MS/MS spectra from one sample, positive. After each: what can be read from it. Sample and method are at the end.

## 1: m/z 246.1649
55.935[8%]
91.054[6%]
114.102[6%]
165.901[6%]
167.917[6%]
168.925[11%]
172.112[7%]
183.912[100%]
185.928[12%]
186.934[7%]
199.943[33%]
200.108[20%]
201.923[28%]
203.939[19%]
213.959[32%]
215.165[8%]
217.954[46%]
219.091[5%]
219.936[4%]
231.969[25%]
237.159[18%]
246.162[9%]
By mass alone: 114.102 C5H12N3+. Formula: undetermined. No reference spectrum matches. The spectrum may be mixed. Retention 8.7 min. Energy setting: 32.

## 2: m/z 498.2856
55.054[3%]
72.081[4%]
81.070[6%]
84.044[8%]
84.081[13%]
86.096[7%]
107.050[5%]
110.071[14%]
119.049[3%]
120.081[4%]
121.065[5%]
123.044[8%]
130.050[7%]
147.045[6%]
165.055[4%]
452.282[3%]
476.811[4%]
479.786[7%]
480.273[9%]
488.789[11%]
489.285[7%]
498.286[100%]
Ion formula probably C29H40NO6+. Another ion of the same compound would help confirm this. Retention 8.7 min. Energy setting: 32.
Fragment ions: 498.286 C29H40NO6+ (precursor); 165.055 C9H9O3+; 147.045 C9H7O2+; 130.050 C5H8NO3+; 123.044 C7H7O2+; 121.065 C8H9O+; 120.081 C8H10N+; 119.049 C8H7O+; 107.050 C7H7O+; 86.096 C5H12N+; 84.081 C5H10N+; 84.044 C4H6NO+; 81.070 C6H9+; 72.081 C4H10N+; 55.054 C4H7+

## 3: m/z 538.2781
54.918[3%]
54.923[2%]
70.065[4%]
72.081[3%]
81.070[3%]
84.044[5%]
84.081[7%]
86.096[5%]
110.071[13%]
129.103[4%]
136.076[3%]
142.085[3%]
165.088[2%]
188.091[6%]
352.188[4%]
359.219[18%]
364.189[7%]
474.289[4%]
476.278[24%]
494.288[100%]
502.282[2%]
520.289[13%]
Likely formula C29H41NO7 ([M+Na]+, ion C29H41NNaO7+). Another ion of the same compound would help confirm this. Retention 8.8 min. Energy setting: 32.
Fragment ions: 494.288 C28H41NNaO5+; 476.278 C28H39NNaO4+; 364.189 C21H27NNaO3+; 359.219 C20H32NaO4+; 352.188 C20H27NNaO3+; 188.091 C8H14NO4+; 86.096 C5H12N+; 84.081 C5H10N+; 84.044 C4H6NO+; 70.065 C4H8N+

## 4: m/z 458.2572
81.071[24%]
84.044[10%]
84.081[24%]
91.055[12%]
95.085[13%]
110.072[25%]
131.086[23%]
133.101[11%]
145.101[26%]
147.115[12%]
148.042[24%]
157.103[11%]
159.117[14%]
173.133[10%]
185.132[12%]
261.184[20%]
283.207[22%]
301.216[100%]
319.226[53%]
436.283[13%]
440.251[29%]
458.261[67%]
Ranked ion formulas (unconfirmed): C26H37ClN3O2+ (score 0.60, explains 73%). Top candidate: [M+H]+ of C26H36ClN3O2. Assuming C26H37ClN3O2+: assigned ions: 301.216 C20H29O2+, 261.184 C17H25O2+, 185.132 C14H17+, 173.133 C13H17+, 159.117 C12H15+, 145.101 C11H13+, 133.101 C10H13+, 131.086 C10H11+, 110.072 C5H8N3+, 95.085 C7H11+, 91.055 C7H7+, 84.081 C5H10N+, 84.044 C4H6NO+, 81.071 C6H9+. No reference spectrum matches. Retention 8.8 min. Energy setting: 32.

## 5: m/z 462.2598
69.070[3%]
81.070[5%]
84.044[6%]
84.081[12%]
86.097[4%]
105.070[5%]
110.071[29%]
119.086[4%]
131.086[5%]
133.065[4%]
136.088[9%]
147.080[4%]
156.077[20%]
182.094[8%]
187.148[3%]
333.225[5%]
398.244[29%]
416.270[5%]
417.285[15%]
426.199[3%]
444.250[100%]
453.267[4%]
Likely formula C24H35N3O6 ([M+H]+, ion C24H36N3O6+). Retention 8.8 min. Energy setting: 32.
Fragment ions: 444.250 C24H34N3O5+; 398.244 C23H32N3O3+; 156.077 C6H10N3O2+; 147.080 C10H11O+; 131.086 C10H11+; 119.086 C9H11+; 110.071 C5H8N3+; 105.070 C8H9+; 84.081 C5H10N+; 84.044 C4H6NO+; 81.070 C6H9+
Structure candidates for C24H35N3O6 [M+H]+, most likely first: CCCCCC(O)C=CC1C(O)CC(=O)C1CC=CCC(=O)NC(Cc1cnc[nH]1)C(=O)O (in silico): 0.14; something else: 0.86

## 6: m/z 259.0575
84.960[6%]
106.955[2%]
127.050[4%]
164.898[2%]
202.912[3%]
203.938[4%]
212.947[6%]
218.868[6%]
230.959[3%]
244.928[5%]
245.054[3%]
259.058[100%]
Likely inorganic or metal-containing ion. Retention 8.9 min. Energy setting: 32.

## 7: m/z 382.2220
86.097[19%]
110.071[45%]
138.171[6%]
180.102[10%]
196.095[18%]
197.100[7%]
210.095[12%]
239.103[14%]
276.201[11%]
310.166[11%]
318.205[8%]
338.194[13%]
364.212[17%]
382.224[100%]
The ion is C20H32NO6+. This scan alone may not settle the call. Retention 8.9 min. Energy setting: 32.

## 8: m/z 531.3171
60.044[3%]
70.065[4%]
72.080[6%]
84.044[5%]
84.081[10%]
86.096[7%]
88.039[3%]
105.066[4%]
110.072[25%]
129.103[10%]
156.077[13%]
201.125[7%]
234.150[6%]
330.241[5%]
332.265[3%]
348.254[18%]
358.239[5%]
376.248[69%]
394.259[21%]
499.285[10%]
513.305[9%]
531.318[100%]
By mass alone: 156.077 C6H10N3O2+, 129.103 C6H13N2O+, 110.072 C5H8N3+, 105.066 C3H9N2O2+, 86.096 C5H12N+, 84.081 C5H10N+, 84.044 C4H6NO+, 72.080 C4H10N+, 70.065 C4H8N+. Often a marker: 110.072 (histidine immonium); isomers are possible. Ranked ion formulas (unconfirmed): C28H43N4O6+ (score 0.20, explains 86%). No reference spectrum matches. Retention 9.0 min. Energy setting: 32.

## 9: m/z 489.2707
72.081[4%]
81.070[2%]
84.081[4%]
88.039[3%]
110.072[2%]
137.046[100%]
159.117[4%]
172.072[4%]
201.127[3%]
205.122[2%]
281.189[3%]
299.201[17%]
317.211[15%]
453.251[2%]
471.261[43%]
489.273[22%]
Ion formula probably C25H37N4O6+. Retention 9.0 min. Energy setting: 32.
Fragment ions: 489.273 C25H37N4O6+ (precursor); 471.261 C25H35N4O5+; 317.211 C20H29O3+; 299.201 C20H27O2+; 159.117 C12H15+; 137.046 C5H5N4O+; 72.081 C4H10N+

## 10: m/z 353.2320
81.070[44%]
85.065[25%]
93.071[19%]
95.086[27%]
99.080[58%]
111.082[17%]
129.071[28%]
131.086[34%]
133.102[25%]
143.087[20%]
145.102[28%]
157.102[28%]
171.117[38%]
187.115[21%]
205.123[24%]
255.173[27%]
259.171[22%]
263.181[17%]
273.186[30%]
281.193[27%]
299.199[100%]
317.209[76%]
The ion is C20H33O5+. Retention 9.1 min. Energy setting: 32.
Fragment ions: 273.186 C18H25O2+; 205.123 C13H17O2+; 171.117 C13H15+; 157.102 C12H13+; 133.102 C10H13+; 131.086 C10H11+; 129.071 C10H9+; 99.080 C6H11O+; 95.086 C7H11+; 93.071 C7H9+; 85.065 C5H9O+; 81.070 C6H9+

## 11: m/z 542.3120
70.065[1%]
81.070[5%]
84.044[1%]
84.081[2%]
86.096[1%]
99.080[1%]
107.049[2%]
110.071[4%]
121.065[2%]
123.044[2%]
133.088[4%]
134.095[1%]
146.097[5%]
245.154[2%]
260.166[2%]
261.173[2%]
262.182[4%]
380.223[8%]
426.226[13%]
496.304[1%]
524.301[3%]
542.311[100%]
Precursor loses H2O to 524.301. By mass alone: 146.097 C10H12N+, 123.044 C7H7O2+, 121.065 C8H9O+, 110.071 C5H8N3+, 107.049 C7H7O+, 99.080 C6H11O+, 86.096 C5H12N+, 84.081 C5H10N+, 84.044 C4H6NO+, 81.070 C6H9+, 70.065 C4H8N+. Often a marker: 110.071 (histidine immonium), 84.081 (lysine or pipecolate immonium); isomers are possible. Formula: undetermined. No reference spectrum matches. Retention 9.1 min. Energy setting: 32.

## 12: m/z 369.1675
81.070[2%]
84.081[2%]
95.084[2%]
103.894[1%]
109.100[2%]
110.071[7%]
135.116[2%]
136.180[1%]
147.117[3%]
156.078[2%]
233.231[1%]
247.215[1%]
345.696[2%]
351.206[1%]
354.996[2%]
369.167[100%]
By mass alone: 147.117 C11H15+, 110.071 C5H8N3+, 84.081 C5H10N+, 81.070 C6H9+. Often a marker: 110.071 (histidine immonium), 84.081 (lysine or pipecolate immonium); isomers are possible. Formula: undetermined. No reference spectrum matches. Retention 9.1 min. Energy setting: 32.

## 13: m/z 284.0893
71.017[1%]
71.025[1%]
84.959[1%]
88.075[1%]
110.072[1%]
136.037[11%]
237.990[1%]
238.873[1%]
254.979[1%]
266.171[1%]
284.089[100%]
Likely formula C14H15NO4 ([M+Na]+, ion C14H15NNaO4+). Retention 9.1 min. Energy setting: 32.
Fragment ions: 284.089 C14H15NNaO4+ (precursor); 136.037 C5H7NNaO2+

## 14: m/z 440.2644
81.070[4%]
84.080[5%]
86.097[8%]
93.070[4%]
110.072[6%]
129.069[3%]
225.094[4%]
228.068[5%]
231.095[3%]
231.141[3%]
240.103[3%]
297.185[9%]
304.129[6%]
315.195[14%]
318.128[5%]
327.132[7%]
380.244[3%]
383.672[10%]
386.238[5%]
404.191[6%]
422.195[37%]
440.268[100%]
By mass alone: 93.070 C7H9+, 86.097 C5H12N+, 84.080 C5H10N+, 81.070 C6H9+. Often a marker: 86.097 (leucine or isoleucine immonium); isomers are possible. Formula: undetermined. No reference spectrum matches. Retention 9.1 min. Energy setting: 32.

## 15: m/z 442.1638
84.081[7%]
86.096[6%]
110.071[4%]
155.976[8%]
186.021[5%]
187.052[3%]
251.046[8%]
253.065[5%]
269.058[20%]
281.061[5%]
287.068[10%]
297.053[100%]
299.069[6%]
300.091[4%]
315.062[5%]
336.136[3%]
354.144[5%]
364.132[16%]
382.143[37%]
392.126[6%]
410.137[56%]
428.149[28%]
Precursor loses CH4O to 410.137, C2H4O2 to 382.143. By mass alone: 86.096 C5H12N+, 84.081 C5H10N+. Formula: undetermined. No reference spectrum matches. Retention 9.2 min. Energy setting: 32.

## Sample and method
Source: Homo sapiens
Mass spectrometer: Thermo Q Exactive HF-X Orbitrap
Material: seminal plasma
Birth outcome: Not-live birth
Clinical group: low semen quality
Sample: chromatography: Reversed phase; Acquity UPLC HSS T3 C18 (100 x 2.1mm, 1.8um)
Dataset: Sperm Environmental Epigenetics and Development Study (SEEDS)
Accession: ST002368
